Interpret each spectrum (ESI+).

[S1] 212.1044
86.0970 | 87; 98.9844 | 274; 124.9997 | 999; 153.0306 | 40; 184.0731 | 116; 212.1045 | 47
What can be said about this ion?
Likely formula C7H19NO4P ([M]+, ion C7H19NO4P+). Class: Organic phosphoric acids and derivatives. tR 0.3 min.
Assigned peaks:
  212.1045 C7H19NO4P+ precursor
  184.0731 C5H15NO4P+ loss of C2H4
  124.9997 C2H6O4P+ loss of C5H13N
  98.9844 H4O4P+
  86.0970 C5H12N+
Chance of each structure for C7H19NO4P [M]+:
  2-[ethoxy(hydroxy)phosphoryl]oxyethyl-trimethylazanium, CCOP(=O)(O)OCC[N+](C)(C)C 0.34
  none of these 0.66

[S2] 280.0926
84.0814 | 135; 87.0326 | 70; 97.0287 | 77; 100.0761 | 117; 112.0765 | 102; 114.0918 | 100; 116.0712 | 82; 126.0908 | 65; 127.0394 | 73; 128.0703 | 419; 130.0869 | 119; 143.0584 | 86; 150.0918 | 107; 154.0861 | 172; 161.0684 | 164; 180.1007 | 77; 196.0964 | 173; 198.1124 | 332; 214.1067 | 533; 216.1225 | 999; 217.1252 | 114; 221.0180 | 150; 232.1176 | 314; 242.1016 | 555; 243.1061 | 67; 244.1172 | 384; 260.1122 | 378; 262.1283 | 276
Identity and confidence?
Composition C8H20NNaO6P+; not identified further. A better scan would help confirm this. tR 0.3 min.

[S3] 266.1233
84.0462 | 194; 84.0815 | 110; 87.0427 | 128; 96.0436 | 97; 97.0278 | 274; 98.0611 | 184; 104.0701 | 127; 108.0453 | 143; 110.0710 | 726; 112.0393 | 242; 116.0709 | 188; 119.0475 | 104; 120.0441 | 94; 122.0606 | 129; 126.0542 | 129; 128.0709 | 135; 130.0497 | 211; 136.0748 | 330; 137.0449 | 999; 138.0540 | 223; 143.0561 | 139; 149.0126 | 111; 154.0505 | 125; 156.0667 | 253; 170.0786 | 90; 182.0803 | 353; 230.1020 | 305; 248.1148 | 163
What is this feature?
Tentative composition C10H20NO7+. tR 0.3 min.
Assigned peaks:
  230.1020 C10H16NO5+ loss of 2 H2O
  182.0803 C9H12NO3+ loss of CH8O4
  154.0505 C7H8NO3+
  138.0540 C7H8NO2+
  137.0449 C4H9O5+
  136.0748 C8H10NO+
  130.0497 C5H8NO3+
  128.0709 C6H10NO2+
  126.0542 C6H8NO2+
  122.0606 C7H8NO+
  120.0441 C7H6NO+
  116.0709 C5H10NO2+
  112.0393 C5H6NO2+
  108.0453 C6H6NO+
  104.0701 C4H10NO2+
  97.0278 C5H5O2+
  96.0436 C5H6NO+
  84.0815 C5H10N+
Chance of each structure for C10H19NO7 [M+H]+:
  1-[(3-carboxypropyl)amino]-1-deoxy-fructofuranose, O=C(O)CCCNCC1(O)OC(CO)C(O)C1O 0.10
  O=C(O)CCCNCC1(O)OCC(O)C(O)C1O 0.04
  none of these 0.86

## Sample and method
Source given for the study: food metagenome
Instrument: maXis
Study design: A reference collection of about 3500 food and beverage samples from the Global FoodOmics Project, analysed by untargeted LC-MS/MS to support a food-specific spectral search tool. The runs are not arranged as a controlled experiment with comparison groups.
Extract: ethanol
Material: food and beverage
Method: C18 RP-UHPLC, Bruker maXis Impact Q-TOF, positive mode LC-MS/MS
Dataset: Global Foodomics dataset 3500
